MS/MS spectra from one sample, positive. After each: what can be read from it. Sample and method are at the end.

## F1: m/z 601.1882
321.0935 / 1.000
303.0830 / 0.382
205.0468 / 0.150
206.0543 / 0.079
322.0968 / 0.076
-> Fragments: 321.0935 C14H18NaO7+, 303.0830 C14H16NaO6+, 205.0468 C9H10NaO4+. Ion C28H34NaO13+, likely [M+Na]+ of C28H34O13; structure open. Elutes at 3.2 min.

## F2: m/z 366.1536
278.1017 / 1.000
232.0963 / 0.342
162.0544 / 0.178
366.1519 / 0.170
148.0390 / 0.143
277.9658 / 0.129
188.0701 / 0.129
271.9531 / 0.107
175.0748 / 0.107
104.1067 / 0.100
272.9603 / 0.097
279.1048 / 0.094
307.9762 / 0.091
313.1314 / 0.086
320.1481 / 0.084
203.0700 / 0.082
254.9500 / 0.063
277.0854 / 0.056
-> Main product ions: 278.1017 C14H16NO5+, 232.0963 C13H14NO3+, 162.0544 C9H8NO2+. Ion formula probably C18H24NO7+. Elutes at 3.2 min.

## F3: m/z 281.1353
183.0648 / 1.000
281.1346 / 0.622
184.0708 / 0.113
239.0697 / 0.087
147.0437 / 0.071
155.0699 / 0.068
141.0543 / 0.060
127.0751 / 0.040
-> Ion formula probably C13H22NaO5+. This ion alone may not settle the call. Elutes at 3.3 min.

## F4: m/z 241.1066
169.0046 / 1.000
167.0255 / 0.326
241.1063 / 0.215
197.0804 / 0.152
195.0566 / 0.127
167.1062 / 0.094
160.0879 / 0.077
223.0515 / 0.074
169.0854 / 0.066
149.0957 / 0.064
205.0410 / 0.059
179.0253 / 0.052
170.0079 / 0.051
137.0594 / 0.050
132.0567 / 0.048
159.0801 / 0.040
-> The ion is C12H17O5+. A better scan would help confirm this. Some main peaks are unassigned, so the spectrum may be mixed. Elutes at 3.3 min.

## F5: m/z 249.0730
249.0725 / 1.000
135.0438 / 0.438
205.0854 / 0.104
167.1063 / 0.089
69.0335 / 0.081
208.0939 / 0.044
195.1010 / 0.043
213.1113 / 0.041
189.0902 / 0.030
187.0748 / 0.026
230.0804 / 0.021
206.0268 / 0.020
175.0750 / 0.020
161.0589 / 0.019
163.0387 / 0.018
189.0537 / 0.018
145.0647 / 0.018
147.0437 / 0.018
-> Ion formula probably C11H14NaO5+. A better scan would help confirm this. Elutes at 3.3 min.

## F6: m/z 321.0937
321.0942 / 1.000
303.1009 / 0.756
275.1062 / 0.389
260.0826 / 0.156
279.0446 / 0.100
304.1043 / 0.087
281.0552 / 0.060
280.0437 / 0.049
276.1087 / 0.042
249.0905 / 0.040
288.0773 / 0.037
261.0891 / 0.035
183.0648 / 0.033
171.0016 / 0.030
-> The ion is C14H18NaO7+. This ion alone may not settle the call. Elutes at 3.3 min.

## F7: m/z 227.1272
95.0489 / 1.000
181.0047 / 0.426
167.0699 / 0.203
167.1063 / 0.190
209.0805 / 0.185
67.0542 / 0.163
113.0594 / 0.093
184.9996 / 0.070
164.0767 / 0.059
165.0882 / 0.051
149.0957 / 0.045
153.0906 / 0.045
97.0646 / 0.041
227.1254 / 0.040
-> Peaks explained: 167.1063 C10H15O2+, 167.0699 C9H11O3+, 95.0489 C6H7O+, 67.0542 C5H7+. Ion C12H19O4+, likely [M+H]+ of C12H18O4; structure open. Elutes at 3.3 min.

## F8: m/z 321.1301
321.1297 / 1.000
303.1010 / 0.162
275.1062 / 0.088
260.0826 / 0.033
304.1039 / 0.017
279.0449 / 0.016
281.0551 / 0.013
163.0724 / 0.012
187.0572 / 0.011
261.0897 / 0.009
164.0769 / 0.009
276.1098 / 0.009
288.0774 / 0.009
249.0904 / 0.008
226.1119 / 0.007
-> Ion formula probably C15H22NaO6+. This ion alone may not settle the call. Elutes at 3.3 min.

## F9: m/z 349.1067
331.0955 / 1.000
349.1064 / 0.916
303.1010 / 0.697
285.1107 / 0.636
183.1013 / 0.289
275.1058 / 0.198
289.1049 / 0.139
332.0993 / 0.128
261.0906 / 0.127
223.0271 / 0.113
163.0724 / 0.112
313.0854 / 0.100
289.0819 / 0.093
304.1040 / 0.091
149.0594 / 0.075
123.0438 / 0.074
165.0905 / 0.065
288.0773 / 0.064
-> Main product ions: 331.0955 C21H15O4+, 303.1010 C20H15O3+, 275.1058 C19H15O2+. Ion formula probably C21H17O5+. Elutes at 3.3 min.

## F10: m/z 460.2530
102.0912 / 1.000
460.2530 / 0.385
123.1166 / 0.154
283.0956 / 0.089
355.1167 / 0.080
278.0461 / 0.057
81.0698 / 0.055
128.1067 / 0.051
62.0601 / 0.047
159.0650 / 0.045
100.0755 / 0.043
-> Ion C22H38NO9+, likely [M+H]+ of C22H37NO9; structure open. A better scan would help confirm this. Elutes at 3.3 min.
Chance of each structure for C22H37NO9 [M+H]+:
- COC(=O)CCC(=O)OCCOC(=O)CCC(=O)OCCN1C(C)(C)CC(O)CC1(C)C (in silico) (13%)
- other (87%)

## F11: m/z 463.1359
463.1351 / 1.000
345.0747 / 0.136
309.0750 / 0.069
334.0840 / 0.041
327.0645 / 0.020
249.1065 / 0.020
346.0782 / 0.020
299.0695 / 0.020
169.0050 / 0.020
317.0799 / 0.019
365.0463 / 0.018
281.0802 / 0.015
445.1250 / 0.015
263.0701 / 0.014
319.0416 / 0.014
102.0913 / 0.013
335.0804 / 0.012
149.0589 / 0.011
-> Neutral losses: H2O to 445.1250. Low-mass fragments fit 102.0913 C5H12NO+. Elutes at 3.3 min.

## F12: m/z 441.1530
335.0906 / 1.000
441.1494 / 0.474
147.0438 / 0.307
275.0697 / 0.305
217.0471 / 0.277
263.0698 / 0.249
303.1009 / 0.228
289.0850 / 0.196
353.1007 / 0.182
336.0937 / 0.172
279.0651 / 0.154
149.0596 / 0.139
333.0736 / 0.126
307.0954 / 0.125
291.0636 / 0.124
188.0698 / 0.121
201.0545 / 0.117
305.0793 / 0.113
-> Ion formula probably C24H25O8+. This ion alone may not settle the call. Elutes at 3.4 min.

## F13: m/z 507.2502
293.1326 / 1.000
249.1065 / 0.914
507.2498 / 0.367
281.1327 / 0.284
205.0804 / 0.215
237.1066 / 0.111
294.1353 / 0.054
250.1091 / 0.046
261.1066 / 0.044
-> No confident match or formula. Elutes at 3.4 min.

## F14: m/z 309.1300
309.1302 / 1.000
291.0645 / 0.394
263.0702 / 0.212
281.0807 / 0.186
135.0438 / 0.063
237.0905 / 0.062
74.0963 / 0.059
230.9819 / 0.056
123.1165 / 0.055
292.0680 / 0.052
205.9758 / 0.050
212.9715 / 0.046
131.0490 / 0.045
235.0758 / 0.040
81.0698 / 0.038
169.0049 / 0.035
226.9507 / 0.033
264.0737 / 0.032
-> Ion formula probably C14H22NaO6+. A better scan would help confirm this. Elutes at 3.4 min.

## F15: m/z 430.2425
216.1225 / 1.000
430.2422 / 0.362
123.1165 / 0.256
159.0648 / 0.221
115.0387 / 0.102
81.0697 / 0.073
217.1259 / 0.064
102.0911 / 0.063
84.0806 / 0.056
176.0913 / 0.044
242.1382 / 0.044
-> Peaks explained: 216.1225 C10H18NO4+, 159.0648 C7H11O4+, 123.1165 C9H15+, 115.0387 C5H7O3+, 102.0911 C5H12NO+, 81.0697 C6H9+. Likely COC(=O)CCC(=O)OCCN1C(C)(C)CC(OC(=O)CCC(=O)OC)CC1(C)C (C21H35NO8, [M+H]+). Class: Carboxylic acids and derivatives. Elutes at 3.4 min.
Chance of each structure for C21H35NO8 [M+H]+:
- COC(=O)CCC(=O)OCCN1C(C)(C)CC(OC(=O)CCC(=O)OC)CC1(C)C (78%)
- other (22%)

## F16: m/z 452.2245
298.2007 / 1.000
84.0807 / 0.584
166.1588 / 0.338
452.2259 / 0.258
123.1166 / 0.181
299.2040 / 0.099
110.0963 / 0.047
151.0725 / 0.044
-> Main product ions: 298.2007 C16H28NO4+, 166.1588 C11H20N+, 123.1166 C9H15+, 84.0807 C5H10N+. [M+Na]+ of C21H35NO8; best candidate, uncertain: COC(=O)CCC(=O)OCCN1C(C)(C)CC(OC(=O)CCC(=O)OC)CC1(C)C. Elutes at 3.4 min.
Chance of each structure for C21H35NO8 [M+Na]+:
- COC(=O)CCC(=O)OCCN1C(C)(C)CC(OC(=O)CCC(=O)OC)CC1(C)C (52%)
- other (48%)

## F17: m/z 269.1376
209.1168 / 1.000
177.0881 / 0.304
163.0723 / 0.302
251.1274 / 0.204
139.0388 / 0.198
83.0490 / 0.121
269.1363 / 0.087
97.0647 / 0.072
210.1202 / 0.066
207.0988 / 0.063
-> Ion C14H21O5+, likely [M+H]+ of C14H20O5; structure open. A better scan would help confirm this. Elutes at 3.4 min.

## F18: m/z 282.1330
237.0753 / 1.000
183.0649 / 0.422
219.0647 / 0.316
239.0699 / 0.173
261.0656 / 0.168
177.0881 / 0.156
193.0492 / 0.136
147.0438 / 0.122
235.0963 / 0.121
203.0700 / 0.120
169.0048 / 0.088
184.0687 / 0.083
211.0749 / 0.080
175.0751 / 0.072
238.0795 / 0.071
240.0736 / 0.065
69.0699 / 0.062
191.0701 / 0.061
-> Fragments: 237.0753 C12H13O5+, 235.0963 C13H15O4+, 219.0647 C12H11O4+, 193.0492 C10H9O4+, 183.0649 C9H11O4+, 147.0438 C9H7O2+. Ion C14H20NO5+, likely [M+NH4]+ of C14H16O5; structure open. Elutes at 3.4 min.

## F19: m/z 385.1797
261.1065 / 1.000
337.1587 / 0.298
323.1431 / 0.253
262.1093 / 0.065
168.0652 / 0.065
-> Main product ions: 337.1587 C12H22N6NaO4+, 323.1431 C11H20N6NaO4+, 168.0652 C8H10NO3+. Ion formula probably C13H26N6NaO6+. Elutes at 3.4 min.
Chance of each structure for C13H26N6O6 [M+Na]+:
- COCN(COC)c1nc(N(CO)CO)nc(N(COC)COC)n1 (32%)
- COCN(CO)c1nc(N(CO)COC)nc(N(COC)COC)n1 (12%)
- other (56%)

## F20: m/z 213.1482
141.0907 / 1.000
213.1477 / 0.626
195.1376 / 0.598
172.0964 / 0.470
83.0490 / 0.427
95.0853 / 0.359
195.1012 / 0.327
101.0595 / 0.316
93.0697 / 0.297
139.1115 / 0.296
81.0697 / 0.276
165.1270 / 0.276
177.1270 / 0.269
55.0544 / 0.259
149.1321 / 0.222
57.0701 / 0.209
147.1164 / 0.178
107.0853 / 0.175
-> Assigned ions: 195.1376 C12H19O2+, 141.0907 C8H13O2+, 83.0490 C5H7O+. Ion C12H21O3+, likely [M+H]+ of C12H20O3; structure open. Elutes at 3.4 min.

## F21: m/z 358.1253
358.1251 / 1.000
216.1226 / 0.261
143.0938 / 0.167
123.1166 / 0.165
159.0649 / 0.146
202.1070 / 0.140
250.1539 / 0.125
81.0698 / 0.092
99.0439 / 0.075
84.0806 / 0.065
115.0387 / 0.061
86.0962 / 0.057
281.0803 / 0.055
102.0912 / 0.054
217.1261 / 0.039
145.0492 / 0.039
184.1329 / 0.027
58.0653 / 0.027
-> Ion C17H21NNaO6+, likely [M+Na]+ of C17H21NO6; structure open. A better scan would help confirm this. Elutes at 3.4 min.

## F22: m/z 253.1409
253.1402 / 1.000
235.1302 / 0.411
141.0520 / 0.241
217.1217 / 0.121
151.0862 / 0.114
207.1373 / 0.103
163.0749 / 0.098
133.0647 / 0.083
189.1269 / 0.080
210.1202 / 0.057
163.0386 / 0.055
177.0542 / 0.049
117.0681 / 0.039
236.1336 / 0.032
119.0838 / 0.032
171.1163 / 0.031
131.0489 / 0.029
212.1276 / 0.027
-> Ranked ion formulas (unconfirmed): C12H22NaO4+ 0.16. Neutral losses: H2O to 235.1302. Elutes at 3.4 min.

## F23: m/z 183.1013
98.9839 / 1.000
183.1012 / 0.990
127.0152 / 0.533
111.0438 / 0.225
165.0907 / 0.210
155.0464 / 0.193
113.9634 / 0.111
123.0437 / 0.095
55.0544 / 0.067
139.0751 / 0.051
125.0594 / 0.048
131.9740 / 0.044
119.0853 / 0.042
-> Assigned ions: 165.0907 C10H13O2+, 139.0751 C8H11O2+, 125.0594 C7H9O2+, 123.0437 C7H7O2+, 111.0438 C6H7O2+, 55.0544 C4H7+. The ion is C10H15O3+. Elutes at 3.5 min.

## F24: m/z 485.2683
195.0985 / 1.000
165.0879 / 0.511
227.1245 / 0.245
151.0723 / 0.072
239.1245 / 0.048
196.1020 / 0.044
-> Unknown. Elutes at 3.5 min.

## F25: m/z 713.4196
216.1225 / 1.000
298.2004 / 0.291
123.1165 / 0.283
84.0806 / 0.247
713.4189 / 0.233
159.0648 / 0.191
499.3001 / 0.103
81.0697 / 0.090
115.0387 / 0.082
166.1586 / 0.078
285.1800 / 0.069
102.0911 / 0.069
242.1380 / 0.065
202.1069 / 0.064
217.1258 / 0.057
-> Main product ions: 298.2004 C16H28NO4+, 216.1225 C10H18NO4+. Ion formula probably C36H61N2O12+. Elutes at 3.5 min.

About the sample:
Sample origin: Alternaria
Mass spectrometer: Q Exactive
Sample: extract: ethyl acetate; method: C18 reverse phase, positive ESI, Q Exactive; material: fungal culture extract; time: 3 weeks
Project: Chemical and Genetic Fungal Diversity
